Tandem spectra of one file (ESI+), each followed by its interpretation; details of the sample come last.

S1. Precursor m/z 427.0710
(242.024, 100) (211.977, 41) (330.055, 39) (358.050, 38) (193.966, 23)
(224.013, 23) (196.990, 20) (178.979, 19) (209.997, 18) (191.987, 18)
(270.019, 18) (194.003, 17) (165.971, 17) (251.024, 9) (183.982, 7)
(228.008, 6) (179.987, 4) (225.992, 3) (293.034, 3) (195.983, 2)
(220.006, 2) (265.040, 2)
Tentative formulas, best first: C19H15N4O6S+, score 0.10. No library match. Observed at 285 s.

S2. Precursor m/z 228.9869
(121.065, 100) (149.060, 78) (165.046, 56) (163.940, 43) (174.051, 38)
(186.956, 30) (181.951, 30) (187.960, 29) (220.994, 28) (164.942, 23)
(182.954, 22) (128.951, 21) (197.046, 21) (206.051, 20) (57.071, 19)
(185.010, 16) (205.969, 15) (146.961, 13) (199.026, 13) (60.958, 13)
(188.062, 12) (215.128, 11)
No formula scored well. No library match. Observed at 283 s.

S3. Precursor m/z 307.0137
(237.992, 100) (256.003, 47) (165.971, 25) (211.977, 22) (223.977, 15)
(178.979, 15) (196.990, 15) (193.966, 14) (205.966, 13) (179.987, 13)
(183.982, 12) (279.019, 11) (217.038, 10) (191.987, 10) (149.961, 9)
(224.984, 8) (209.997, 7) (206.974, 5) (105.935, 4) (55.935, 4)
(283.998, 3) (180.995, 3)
Reads as inorganic or metal-containing ion. Estimated probability 0.80. Observed at 284 s.

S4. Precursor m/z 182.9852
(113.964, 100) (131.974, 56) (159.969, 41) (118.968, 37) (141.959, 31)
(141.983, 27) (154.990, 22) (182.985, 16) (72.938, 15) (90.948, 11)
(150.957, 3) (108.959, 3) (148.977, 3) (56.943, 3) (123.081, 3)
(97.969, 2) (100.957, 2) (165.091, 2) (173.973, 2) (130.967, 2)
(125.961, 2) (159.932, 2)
Reads as inorganic or metal-containing ion. Estimated probability 0.80. Observed at 277 s.

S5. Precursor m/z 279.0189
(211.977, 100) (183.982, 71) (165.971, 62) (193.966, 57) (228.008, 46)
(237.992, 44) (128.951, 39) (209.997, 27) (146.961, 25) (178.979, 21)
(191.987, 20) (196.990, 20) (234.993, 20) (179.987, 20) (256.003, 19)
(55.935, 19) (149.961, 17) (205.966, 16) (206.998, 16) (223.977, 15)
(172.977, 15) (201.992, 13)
Reads as inorganic or metal-containing ion. Estimated probability 0.80. Observed at 284 s.

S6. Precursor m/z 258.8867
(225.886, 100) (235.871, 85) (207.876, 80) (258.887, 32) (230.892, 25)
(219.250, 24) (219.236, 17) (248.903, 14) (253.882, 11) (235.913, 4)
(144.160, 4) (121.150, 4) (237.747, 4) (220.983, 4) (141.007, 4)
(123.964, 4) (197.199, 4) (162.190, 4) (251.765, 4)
Likely iron adduct ion: Fe2C4H5NO5+. Estimated probability 0.76. Observed at 281 s.

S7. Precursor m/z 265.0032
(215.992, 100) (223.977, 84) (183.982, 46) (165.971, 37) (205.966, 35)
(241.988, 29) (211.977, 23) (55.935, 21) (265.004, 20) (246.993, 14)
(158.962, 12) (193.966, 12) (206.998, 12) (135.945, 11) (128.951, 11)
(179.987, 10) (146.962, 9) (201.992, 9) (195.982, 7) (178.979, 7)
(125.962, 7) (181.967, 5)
Reads as inorganic or metal-containing ion. Estimated probability 0.80. Observed at 286 s.

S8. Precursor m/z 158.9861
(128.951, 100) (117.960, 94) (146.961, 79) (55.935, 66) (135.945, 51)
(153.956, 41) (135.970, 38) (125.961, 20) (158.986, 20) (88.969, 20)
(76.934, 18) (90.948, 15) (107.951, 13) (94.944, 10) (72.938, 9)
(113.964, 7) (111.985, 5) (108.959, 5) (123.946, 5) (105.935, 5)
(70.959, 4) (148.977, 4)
Reads as inorganic or metal-containing ion. Estimated probability 0.80. Observed at 277 s.

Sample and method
MS platform: Q-Exactive HF
Preparation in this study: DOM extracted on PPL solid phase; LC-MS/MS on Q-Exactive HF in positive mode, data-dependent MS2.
This injection: run type: pooled QC; method: Q-Exactive HF, positive mode, MS2
Data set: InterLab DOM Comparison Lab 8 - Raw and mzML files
